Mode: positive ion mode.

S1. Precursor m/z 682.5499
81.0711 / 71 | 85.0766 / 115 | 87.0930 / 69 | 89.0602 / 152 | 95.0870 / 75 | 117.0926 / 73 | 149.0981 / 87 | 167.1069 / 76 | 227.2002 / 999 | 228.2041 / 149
Small ions: 89.0602 C4H9O2+, 85.0766 C4H9N2+. It comes off at 6.2 min.

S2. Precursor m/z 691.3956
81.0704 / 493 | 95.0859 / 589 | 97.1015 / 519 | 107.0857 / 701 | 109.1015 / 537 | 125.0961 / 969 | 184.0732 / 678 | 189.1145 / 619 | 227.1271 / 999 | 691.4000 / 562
Small ions: 109.1015 C8H13+, 107.0857 C8H11+, 97.1015 C7H13+, 95.0859 C7H11+, 81.0704 C6H9+. It comes off at 4.9 min.

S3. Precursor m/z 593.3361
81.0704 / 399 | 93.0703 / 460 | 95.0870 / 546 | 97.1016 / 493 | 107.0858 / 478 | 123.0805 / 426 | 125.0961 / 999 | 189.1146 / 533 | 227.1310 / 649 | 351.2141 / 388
Tentative composition C28H50NO12+. The selected precursor is its M+1 isotope peak. Confidence 0.59. It comes off at 4.8 min.

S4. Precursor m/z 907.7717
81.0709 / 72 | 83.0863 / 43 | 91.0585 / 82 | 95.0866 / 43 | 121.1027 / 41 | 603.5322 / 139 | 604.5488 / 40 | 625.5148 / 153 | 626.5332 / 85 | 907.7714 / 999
Tentative composition C57H104NaO6+. It comes off at 7.6 min.

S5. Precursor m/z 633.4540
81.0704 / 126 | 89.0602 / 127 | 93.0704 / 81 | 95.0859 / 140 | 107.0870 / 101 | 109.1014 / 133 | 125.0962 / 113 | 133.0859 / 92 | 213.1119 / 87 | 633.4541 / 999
C32H66NaO10+; most likely C32H66O10 as [M+Na]+. No structure assigned. Likely class: Organooxygen compounds. Another ion of the same compound would help confirm this. Confidence 0.89. It comes off at 5.8 min.
Peak assignments: 81.0704 = C6H9+; 89.0602 = C4H9O2+; 93.0704 = C7H9+; 95.0859 = C7H11+; 109.1014 = C8H13+; 213.1119 = C11H17O4+; 633.4541 = precursor

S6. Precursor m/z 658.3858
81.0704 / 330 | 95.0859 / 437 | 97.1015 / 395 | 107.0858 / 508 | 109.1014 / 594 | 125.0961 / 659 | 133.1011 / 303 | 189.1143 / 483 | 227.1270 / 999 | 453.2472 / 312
Small ions: 109.1014 C8H13+, 107.0858 C8H11+, 97.1015 C7H13+, 95.0859 C7H11+, 81.0704 C6H9+. It comes off at 5.1 min.

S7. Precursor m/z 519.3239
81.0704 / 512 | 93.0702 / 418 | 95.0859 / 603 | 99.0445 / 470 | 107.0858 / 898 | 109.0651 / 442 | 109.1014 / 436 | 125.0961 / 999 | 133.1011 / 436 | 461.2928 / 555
Small ions: 109.1014 C8H13+, 109.0651 C7H9O+, 107.0858 C8H11+, 99.0445 C5H7O2+, 95.0859 C7H11+, 93.0702 C7H9+, 81.0704 C6H9+. Formula candidates: C29H47N2O4S+, score 0.32. It comes off at 4.5 min.

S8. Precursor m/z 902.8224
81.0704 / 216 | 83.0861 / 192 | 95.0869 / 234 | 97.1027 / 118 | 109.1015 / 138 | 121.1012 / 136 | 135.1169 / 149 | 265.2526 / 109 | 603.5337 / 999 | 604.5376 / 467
Small ions: 135.1169 C10H15+, 109.1015 C8H13+, 83.0861 C6H11+, 81.0704 C6H9+. It comes off at 6.9 min.

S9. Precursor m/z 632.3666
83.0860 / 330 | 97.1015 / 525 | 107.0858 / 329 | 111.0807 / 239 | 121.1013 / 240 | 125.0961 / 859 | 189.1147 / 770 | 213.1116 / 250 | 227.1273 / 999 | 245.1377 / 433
Small ions: 111.0807 C7H11O+, 107.0858 C8H11+, 97.1015 C7H13+, 83.0860 C6H11+. It comes off at 4.8 min.

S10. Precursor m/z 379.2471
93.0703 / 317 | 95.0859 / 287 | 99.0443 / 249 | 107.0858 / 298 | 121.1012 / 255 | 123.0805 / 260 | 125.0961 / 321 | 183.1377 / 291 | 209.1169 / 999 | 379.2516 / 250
C22H35O5+; most likely C22H34O5 as [M+H]+. No structure assigned. Confidence 0.84. It comes off at 4.4 min.
Peak assignments: 93.0703 = C7H9+; 95.0859 = C7H11+; 99.0443 = C5H7O2+; 107.0858 = C8H11+; 183.1377 = C11H19O2+ (loss of C11H16O3); 209.1169 = C12H17O3+ (loss of C10H18O2); 379.2516 = precursor

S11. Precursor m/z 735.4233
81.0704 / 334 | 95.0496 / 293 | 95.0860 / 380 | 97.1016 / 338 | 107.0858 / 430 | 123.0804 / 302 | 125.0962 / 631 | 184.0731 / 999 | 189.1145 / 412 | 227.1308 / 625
Small ions: 107.0858 C8H11+, 97.1016 C7H13+, 95.0860 C7H11+, 95.0496 C6H7O+, 81.0704 C6H9+. It comes off at 4.8 min.

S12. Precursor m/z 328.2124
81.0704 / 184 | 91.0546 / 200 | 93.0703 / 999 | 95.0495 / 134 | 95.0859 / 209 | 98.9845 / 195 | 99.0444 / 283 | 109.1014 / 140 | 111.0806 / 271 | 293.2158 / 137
C17H30NO5+; most likely C17H26O5 as [M+NH4]+. No structure assigned. Confidence 0.87. It comes off at 4.7 min.
Peak assignments: 81.0704 = C6H9+; 91.0546 = C7H7+; 93.0703 = C7H9+; 95.0495 = C6H7O+; 95.0859 = C7H11+; 99.0444 = C5H7O2+; 109.1014 = C8H13+; 111.0806 = C7H11O+

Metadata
Source given for the study: drinking fountain
Mass spectrometer: Q Exactive
Preparation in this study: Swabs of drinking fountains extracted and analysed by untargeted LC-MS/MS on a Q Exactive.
Setting: public drinking fountain
Material: drinking fountain swab
Data set: Wide MS Course Human Habitat Group 5
